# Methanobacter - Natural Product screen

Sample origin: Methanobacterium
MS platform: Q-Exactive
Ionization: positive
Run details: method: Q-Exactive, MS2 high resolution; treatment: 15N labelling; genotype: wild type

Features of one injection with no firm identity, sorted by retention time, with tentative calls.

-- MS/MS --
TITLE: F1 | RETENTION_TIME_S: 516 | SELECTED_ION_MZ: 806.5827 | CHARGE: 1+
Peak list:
57.0703 = 18 = C4H9+
59.0495 = 100 = C3H7O+
87.0440 = 13 = C4H7O2+
89.0596 = 60 = C4H9O2+
101.0960 = 14 = C6H13O+
103.0752 = 38 = C5H11O2+
133.0858 = 14 = C6H13O3+
145.1221 = 5 = C8H17O2+
159.1379 = 26 = C9H19O2+
447.3465 = 10
Ion C39H84NO15+, likely [M+NH4]+ of C39H80O15; structure open.

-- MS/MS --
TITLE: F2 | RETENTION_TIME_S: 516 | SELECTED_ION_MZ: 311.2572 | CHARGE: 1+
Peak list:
57.0339 = 42 = C3H5O+
67.0545 = 38 = C5H7+
69.0701 = 92 = C5H9+
81.0699 = 69 = C6H9+
83.0855 = 91 = C6H11+
95.0854 = 77 = C7H11+
97.1011 = 49 = C7H13+
121.1010 = 44 = C9H13+
135.1166 = 39 = C10H15+
311.2570 = 100 = C19H35O3+ (precursor)
Tentatively the lipid MG 16:1 (C19H36O4, [M+H-H2O]+).

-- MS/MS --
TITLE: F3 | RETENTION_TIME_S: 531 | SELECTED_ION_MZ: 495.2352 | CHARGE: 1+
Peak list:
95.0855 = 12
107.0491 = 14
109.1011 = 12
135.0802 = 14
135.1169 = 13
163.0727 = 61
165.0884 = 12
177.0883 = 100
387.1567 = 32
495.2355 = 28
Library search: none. Ranked ion formulas (unconfirmed): C27H36NaO7+ 0.12. Fragments with one fitting formula: 135.1169 C10H15+, 109.1011 C8H13+, 95.0855 C7H11+.

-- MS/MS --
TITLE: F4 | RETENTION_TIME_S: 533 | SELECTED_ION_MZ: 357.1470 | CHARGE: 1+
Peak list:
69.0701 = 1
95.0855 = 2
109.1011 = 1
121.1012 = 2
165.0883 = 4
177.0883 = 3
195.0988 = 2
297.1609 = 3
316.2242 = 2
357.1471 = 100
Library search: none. No confident formula. Fragments with one fitting formula: 121.1012 C9H13+, 109.1011 C8H13+, 95.0855 C7H11+, 69.0701 C5H9+.

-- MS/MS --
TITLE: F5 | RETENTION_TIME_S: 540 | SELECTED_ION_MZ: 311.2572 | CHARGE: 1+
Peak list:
55.0546 = 34 = C4H7+
57.0339 = 43 = C3H5O+
69.0701 = 76 = C5H9+
81.0699 = 67 = C6H9+
83.0855 = 74 = C6H11+
95.0854 = 58 = C7H11+
97.1010 = 52 = C7H13+
121.1010 = 50 = C9H13+
135.1166 = 36 = C10H15+
311.2569 = 100 = C19H35O3+ (precursor)
Tentatively the lipid MG 16:1 (C19H36O4, [M+H-H2O]+).

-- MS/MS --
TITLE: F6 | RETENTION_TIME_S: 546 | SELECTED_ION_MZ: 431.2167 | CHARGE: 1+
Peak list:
69.0701 = 10 = C5H9+
81.0699 = 14 = C6H9+
83.0855 = 11 = C6H11+
95.0854 = 15 = C7H11+
120.9659 = 65
121.1010 = 10 = C9H13+
135.1165 = 11 = C10H15+
195.0025 = 16 = C3H9NaO6P+
311.2569 = 100 = C17H36NaO3+
431.2162 = 19 = C19H37NaO7P+ (precursor)
Ion C19H37NaO7P+, likely [M+Na]+ of C19H37O7P; structure open. Likely class: Glycerophospholipids.

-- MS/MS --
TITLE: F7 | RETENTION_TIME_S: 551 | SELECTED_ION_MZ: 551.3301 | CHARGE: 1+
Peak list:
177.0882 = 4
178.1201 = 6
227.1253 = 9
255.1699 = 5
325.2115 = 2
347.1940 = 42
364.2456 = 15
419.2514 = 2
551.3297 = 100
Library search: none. Ranked ion formulas (unconfirmed): C27H48N2NaO8+ 0.11.

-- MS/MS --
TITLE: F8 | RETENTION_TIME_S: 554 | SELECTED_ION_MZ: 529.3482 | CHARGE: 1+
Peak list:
187.1327 = 100 = C10H19O3+
211.1439 = 19 = C11H19N2O2+
239.1387 = 46 = C12H19N2O3+
242.1384 = 42 = C12H20NO4+
255.1699 = 26 = C13H23N2O3+
325.2116 = 55 = C17H29N2O4+
327.2272 = 47 = C17H31N2O4+
397.2694 = 70 = C21H37N2O5+
427.2799 = 24 = C22H39N2O6+
497.3216 = 97 = C26H45N2O7+
Best ion formula, uncertain: C27H49N2O8+.
